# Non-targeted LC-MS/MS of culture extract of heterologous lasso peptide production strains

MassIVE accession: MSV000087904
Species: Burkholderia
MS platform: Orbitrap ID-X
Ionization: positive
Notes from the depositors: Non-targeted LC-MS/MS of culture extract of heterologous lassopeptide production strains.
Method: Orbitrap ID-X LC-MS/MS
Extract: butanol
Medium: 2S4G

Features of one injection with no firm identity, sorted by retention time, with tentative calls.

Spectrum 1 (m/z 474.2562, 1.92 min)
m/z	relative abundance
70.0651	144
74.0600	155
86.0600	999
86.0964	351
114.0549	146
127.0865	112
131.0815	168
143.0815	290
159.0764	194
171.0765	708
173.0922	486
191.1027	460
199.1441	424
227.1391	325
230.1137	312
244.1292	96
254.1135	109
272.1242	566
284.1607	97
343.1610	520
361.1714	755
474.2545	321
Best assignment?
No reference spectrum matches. Formula candidates: C20H36N5O8+ (100% of fragment height). Top candidate: [M+H]+ of C20H35N5O8. Assuming C20H36N5O8+: peaks explained: 361.1714 C14H25N4O7+, 343.1610 C14H23N4O6+, 284.1607 C13H22N3O4+, 272.1242 C11H18N3O5+, 254.1135 C11H16N3O4+, 244.1292 C10H18N3O4+, 230.1137 C9H16N3O4+, 227.1391 C11H19N2O3+, 199.1441 C10H19N2O2+, 191.1027 C7H15N2O4+, 173.0922 C7H13N2O3+, 171.0765 C7H11N2O3+, 159.0764 C6H11N2O3+, 143.0815 C6H11N2O2+, 131.0815 C5H11N2O2+, 127.0865 C6H11N2O+, 114.0549 C5H8NO2+, 86.0964 C5H12N+, 86.0600 C4H8NO+, 74.0600 C3H8NO+, 70.0651 C4H8N+.

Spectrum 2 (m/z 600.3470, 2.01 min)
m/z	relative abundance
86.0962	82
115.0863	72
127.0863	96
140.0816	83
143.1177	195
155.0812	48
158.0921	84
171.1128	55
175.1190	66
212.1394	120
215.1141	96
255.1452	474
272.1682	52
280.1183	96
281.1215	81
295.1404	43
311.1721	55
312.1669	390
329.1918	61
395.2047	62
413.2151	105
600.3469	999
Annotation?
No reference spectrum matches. Formula candidates: C25H46N9O8+ (100% of fragment height). By mass alone: 171.1128 C8H15N2O2+, 158.0921 C6H12N3O2+, 143.1177 C7H15N2O+, 140.0816 C6H10N3O+, 127.0863 C6H11N2O+, 115.0863 C5H11N2O+, 86.0962 C5H12N+.

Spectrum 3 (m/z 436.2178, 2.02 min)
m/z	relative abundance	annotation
70.0650	515	C4H8N+
72.0806	82	C4H10N+
86.0963	101	C5H12N+
108.0443	137	C6H6NO+
127.0865	128	C6H11N2O+
132.0654	144	C5H10NO3+
136.0392	61	C7H6NO2+
164.0917	153
205.0971	999	C11H13N2O2+
221.1286	165	C12H17N2O2+
222.1313	67
223.1074	112	C11H15N2O3+
223.1342	100	C14H18NNa+•
233.0921	157	C12H13N2O3+
235.1444	68	C13H19N2O2+
247.1111	132
268.1271	183	C10H19N3NaO4+
277.1758	142	C12H25N2O5+
279.1336	88	C14H19N2O4+
365.1790	519	C15H26N4NaO5+ loss of C3H5NO
382.1437	159
436.2164	534	precursor
Best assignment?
C18H31N5NaO6+; most likely C18H31N5O6 as [M+Na]+. No structure assigned. This scan alone may not settle the call.
Possible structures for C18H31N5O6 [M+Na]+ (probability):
CC(N)C(=O)NC(C(=O)NCC(=O)N1CCCC1C(=O)NC(C)C(=O)O)C(C)C (0.35)
none of these (0.65)

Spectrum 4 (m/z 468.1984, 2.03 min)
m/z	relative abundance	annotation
70.0651	360	C4H8N+
81.0335	58	C5H5O+
108.0445	95	C6H6NO+
127.0867	120	C6H11N2O+
136.0394	43	C7H6NO2+
154.0499	31
155.0815	47	C7H11N2O2+
189.0871	48	C7H13N2O4+
198.0915	70	C13H12NO+
205.0973	999	C11H13N2O2+
223.1080	94	C11H15N2O3+
230.1139	28
233.0925	231	C12H13N2O3+
234.1128	109	C13H16NO3+
239.1142	20
251.1029	44	C12H15N2O4+
279.1345	109	C14H19N2O4+
311.1396	36
336.1558	50	C16H22N3O5+
414.1661	204	C21H24N3O6+ loss of 3 H2O
432.1764	29
What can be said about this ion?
Ion formula probably C21H30N3O9+. This scan alone may not settle the call.

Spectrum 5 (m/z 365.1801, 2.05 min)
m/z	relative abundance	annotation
70.0651	79	C4H8N+
72.0808	32
74.0600	24
86.0599	49	C4H8NO+
86.0963	63	C5H12N+
98.0213	31
110.0711	59	C5H8N3+
138.0525	62	C5H9NNaO2+
150.0524	24
169.0584	354	C5H10N2NaO3+
195.0740	64	C7H12N2NaO3+
250.1160	31
266.1111	999	C10H17N3NaO4+ loss of C5H9NO
268.1271	436	C10H19N3NaO4+ loss of C5H7NO
365.1792	698	precursor
Annotation?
C15H26N4NaO5+; most likely C15H26N4O5 as [M+Na]+. No structure assigned.

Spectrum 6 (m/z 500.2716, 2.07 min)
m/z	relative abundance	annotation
70.0651	257	C4H8N+
115.0865	154	C5H11N2O+
127.0866	46	C6H11N2O+
150.0914	69	C9H12NO+
155.0815	24
186.1126	82	C9H16NO3+
205.0973	127	C11H13N2O2+
207.1131	206	C11H15N2O2+
212.1395	999	C10H18N3O2+
225.1237	25
229.1185	34
233.0926	54	C12H13N2O3+
235.1080	374	C12H15N2O3+
243.1344	25
253.1185	36
269.1612	45	C12H21N4O3+
271.1293	46	C12H19N2O5+
347.1717	256	C19H25NO5+•
368.2296	25
446.2401	151	C22H32N5O5+ loss of 3 H2O
Identity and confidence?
C22H38N5O8+; most likely C22H37N5O8 as [M+H]+. No structure assigned. This scan alone may not settle the call.
Possible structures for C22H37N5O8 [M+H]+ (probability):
CC(C)C(N)C(=O)NC(C(=O)NCC(=O)N1CCCC1C(=O)NC(CCC(=O)O)C(=O)O)C(C)C (in silico) (0.13)
none of these (0.87)

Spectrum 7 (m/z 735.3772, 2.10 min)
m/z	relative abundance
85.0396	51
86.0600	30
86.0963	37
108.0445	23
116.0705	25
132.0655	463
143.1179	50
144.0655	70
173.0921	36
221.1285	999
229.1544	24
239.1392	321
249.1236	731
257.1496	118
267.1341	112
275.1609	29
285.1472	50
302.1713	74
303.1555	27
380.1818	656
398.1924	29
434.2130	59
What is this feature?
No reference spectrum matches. Formula candidates: C30H59N2O18+ (97% of fragment height); C31H55N6O14+ (100% of fragment height). By mass alone: 144.0655 C6H10NO3+, 132.0655 C5H10NO3+, 85.0396 C3H5N2O+.

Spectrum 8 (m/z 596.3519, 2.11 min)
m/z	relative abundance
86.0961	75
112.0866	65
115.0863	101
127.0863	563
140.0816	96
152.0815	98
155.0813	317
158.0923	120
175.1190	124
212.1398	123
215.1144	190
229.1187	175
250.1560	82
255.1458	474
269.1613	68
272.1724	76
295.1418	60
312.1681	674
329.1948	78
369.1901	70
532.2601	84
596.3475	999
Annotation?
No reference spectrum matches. Formula: undetermined. By mass alone: 158.0923 C6H12N3O2+, 155.0813 C7H11N2O2+, 152.0815 C7H10N3O+, 140.0816 C6H10N3O+, 127.0863 C6H11N2O+, 115.0863 C5H11N2O+, 112.0866 C5H10N3+, 86.0961 C5H12N+.

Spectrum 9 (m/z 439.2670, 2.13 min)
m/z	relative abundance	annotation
70.0651	999	C4H8N+
71.0684	46
72.0807	47	C4H10N+
115.0866	133	C5H11N2O+
116.0901	42
127.0866	527	C6H11N2O+
128.0900	52
143.1179	40
155.0815	280	C7H11N2O2+
156.0847	35
167.0815	36
169.1336	560	C9H17N2O+
187.1078	467	C8H15N2O3+
197.1285	121	C10H17N2O2+
212.1396	227	C10H18N3O2+
213.1425	216
244.1292	486	C10H18N3O4+
252.1532	40
254.1500	119	C12H20N3O3+
269.1610	135	C12H21N4O3+
270.1640	190
353.1815	64	C16H25N4O5+ loss of C4H10N2
Best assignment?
Ion formula probably C20H35N6O5+.

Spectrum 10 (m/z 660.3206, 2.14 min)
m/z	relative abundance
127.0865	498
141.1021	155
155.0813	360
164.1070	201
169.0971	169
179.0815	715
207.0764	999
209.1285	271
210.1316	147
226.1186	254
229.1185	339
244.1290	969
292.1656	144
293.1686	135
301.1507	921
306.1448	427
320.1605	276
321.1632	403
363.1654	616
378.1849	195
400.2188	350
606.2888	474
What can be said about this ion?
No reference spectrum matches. Formula: undetermined. Precursor loses 3 H2O to 606.2888. By mass alone: 169.0971 C8H13N2O2+, 164.1070 C10H14NO+, 155.0813 C7H11N2O2+, 141.1021 C7H13N2O+, 127.0865 C6H11N2O+.

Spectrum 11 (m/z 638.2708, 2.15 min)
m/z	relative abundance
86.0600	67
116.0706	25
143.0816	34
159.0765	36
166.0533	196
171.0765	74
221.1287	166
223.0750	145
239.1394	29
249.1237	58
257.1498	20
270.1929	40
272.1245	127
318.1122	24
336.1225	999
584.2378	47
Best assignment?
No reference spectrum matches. Formula: undetermined. By mass alone: 171.0765 C7H11N2O3+, 86.0600 C4H8NO+.

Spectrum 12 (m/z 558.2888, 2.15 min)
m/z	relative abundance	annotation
86.0600	470	C4H8NO+
86.0963	594	C5H12N+
127.0866	278	C6H11N2O+
143.0816	235	C6H11N2O2+
143.1180	243	C7H15N2O+
145.0973	206	C6H13N2O2+
155.0815	226	C7H11N2O2+
171.0767	785	C7H11N2O3+
187.1080	264	C8H15N2O3+
188.1031	217	C7H14N3O3+
189.0873	479	C7H13N2O4+
213.1236	232	C10H17N2O3+
242.1143	999
244.1299	225
246.1094	753
257.1258	192	C12H19NO5+•
300.0658	441	C19H10NO3+
327.2048	303
342.2154	307
355.1987	218	C16H27N4O5+
370.2110	179	C18H30N2O6+•
430.2313	523
Best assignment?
C23H40N7O9+; most likely C23H39N7O9 as [M+H]+. No structure assigned.

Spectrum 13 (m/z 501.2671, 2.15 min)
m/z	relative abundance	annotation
86.0964	881	C5H12N+
101.0709	107	C4H9N2O+
127.0866	109	C6H11N2O+
129.0658	123	C5H9N2O2+
132.0655	999	C5H10NO3+
143.1179	248	C7H15N2O+
155.0815	161	C7H11N2O2+
169.1336	172	C9H17N2O+
171.1129	144	C8H15N2O2+
186.0874	174	C7H12N3O3+
197.1285	149	C10H17N2O2+
203.1028	165	C8H15N2O4+
212.1030	73	C9H14N3O3+
229.1296	411	C9H17N4O3+
242.1501	108	C11H20N3O3+
257.1245	579	C10H17N4O4+
268.1658	132	C13H22N3O3+
271.1768	115	C12H23N4O3+
299.1717	145	C13H23N4O4+
325.1870	133
342.2133	539
370.2085	426	C16H28N5O5+
Annotation?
C21H37N6O8+; most likely C21H36N6O8 as [M+H]+. No structure assigned.

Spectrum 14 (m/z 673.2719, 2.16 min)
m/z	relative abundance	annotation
86.0963	29
90.9251	23
144.0804	29
146.0599	42	C9H8NO+
188.0707	999	C11H10NO2+
205.0974	364	C11H13N2O2+
230.0816	279	C13H12NO3+
232.0312	29
247.1082	230	C13H15N2O3+
270.1931	30
285.1353	109	C15H17N4O2+
301.1187	66	C16H17N2O4+
302.1032	53	C16H16NO5+
304.1779	158	C17H24N2O3+•
305.1808	174
319.1308	63
320.1138	545	C16H18NO6+
320.1521	37
337.1404	623	C16H21N2O6+
What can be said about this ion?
C32H41N4O12+; most likely C16H20N2O6 as [2M+H]+. No structure assigned. Another ion of the same compound would help confirm this.

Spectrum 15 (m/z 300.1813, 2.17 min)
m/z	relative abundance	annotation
69.0699	25
70.0651	999	C4H8N+
84.0808	23
86.0964	144	C5H12N+
93.0699	21
95.0855	53	C7H11+
105.0699	30
107.0856	25
123.0805	44	C8H11O+
134.0965	40	C9H12N+
149.0837	21
150.0916	34
151.0755	54	C9H11O2+
154.0864	23
180.1022	71	C10H14NO2+
183.1495	181
185.1051	25
203.1393	24
211.1446	22
218.1544	43	C14H20NO+ loss of CH6O4
236.1649	154	C14H22NO2+ loss of CH2O2 + H2O
254.1756	150	C14H24NO3+ loss of CH2O2
Best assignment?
Ion formula probably C15H26NO5+.

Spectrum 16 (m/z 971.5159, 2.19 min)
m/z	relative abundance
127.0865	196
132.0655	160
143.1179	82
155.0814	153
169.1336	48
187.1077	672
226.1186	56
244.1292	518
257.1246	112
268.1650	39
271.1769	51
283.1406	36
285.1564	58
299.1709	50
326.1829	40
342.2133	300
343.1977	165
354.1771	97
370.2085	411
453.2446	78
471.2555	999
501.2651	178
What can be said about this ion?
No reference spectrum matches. Formula: undetermined. By mass alone: 155.0814 C7H11N2O2+, 143.1179 C7H15N2O+, 132.0655 C5H10NO3+, 127.0865 C6H11N2O+.

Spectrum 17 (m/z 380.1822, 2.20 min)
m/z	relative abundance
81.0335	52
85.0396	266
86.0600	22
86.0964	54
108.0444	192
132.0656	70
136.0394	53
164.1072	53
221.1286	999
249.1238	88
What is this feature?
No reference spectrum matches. Formula candidates: C18H26N3O6+ (100% of fragment height). Top candidate: [M+H]+ of C18H25N3O6. Assuming C18H26N3O6+: fragments: 249.1238 C13H17N2O3+, 221.1286 C12H17N2O2+, 164.1072 C10H14NO+, 136.0394 C7H6NO2+, 132.0656 C5H10NO3+, 108.0444 C6H6NO+, 86.0964 C5H12N+, 85.0396 C3H5N2O+, 81.0335 C5H5O+.

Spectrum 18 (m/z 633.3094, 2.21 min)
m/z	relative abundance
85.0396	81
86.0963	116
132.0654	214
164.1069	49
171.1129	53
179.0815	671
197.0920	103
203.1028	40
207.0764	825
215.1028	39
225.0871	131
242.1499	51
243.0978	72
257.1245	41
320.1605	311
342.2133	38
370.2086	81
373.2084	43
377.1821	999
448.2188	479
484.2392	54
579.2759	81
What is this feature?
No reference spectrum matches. Formula: undetermined. By mass alone: 171.1129 C8H15N2O2+, 132.0654 C5H10NO3+, 86.0963 C5H12N+, 85.0396 C3H5N2O+.

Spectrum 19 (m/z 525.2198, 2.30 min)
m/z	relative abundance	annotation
85.0397	94	C3H5N2O+
86.0601	150	C4H8NO+
108.0445	30
120.0809	50	C8H10N+
144.0657	61	C6H10NO3+
189.0871	999	C7H13N2O4+
255.1131	707	C15H15N2O2+
273.1239	121	C15H17N2O3+
283.1083	247	C16H15N2O3+
291.1346	62	C15H19N2O4+
301.1189	30
471.1871	22
Which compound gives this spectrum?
Ion formula probably C23H33N4O10+. Another ion of the same compound would help confirm this.

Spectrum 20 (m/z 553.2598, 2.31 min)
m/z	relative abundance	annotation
99.0916	102	C5H11N2+
127.0866	171	C6H11N2O+
155.0816	82	C7H11N2O2+
182.1290	114	C9H16N3O+
183.1496	65	C10H19N2O+
189.0872	96	C7H13N2O4+
229.1555	94	C11H21N2O3+
286.1409	166
337.2246	99
343.1623	107	C14H23N4O6+
379.2473	254
381.1766	469	C17H25N4O6+
397.2579	390
401.2241	67
420.2238	140
436.2188	130	C20H30N5O6+
438.1978	194	C19H28N5O7+
443.2458	69
461.2558	266
482.2240	658	C21H32N5O8+ loss of C3H5NO
509.2333	58
553.2633	999	precursor
What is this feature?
Ion formula probably C24H37N6O9+. Another ion of the same compound would help confirm this.

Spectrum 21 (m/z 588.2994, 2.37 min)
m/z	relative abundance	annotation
86.0599	244	C4H8NO+
86.0963	276	C5H12N+
143.1178	71	C7H15N2O+
159.0765	68	C6H11N2O3+
171.0765	90	C7H11N2O3+
173.0922	87	C7H13N2O3+
189.0869	999	C7H13N2O4+
199.1440	106	C10H19N2O2+
209.1285	84	C11H17N2O2+
212.1031	111	C9H14N3O3+
227.1391	116	C11H19N2O3+
269.1248	152	C11H17N4O4+
272.1240	82	C11H18N3O5+
280.1658	134	C14H22N3O3+
287.1353	198	C11H19N4O5+
343.1608	118
354.2133	183
355.1972	82
361.1714	235	C14H25N4O7+
372.2240	336
382.2086	475
400.2190	372
Identity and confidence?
C24H42N7O10+; most likely C24H41N7O10 as [M+H]+. No structure assigned.

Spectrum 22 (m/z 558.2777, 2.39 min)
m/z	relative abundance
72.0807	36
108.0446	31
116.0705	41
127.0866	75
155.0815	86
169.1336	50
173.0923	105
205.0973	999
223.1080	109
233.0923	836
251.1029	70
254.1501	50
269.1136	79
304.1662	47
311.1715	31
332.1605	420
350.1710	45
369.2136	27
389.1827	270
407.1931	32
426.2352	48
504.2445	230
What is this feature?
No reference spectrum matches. Formula candidates: C24H40N5O10+ (100% of fragment height). Precursor loses 3 H2O to 504.2445. By mass alone: 173.0923 C7H13N2O3+, 169.1336 C9H17N2O+, 155.0815 C7H11N2O2+, 127.0866 C6H11N2O+.
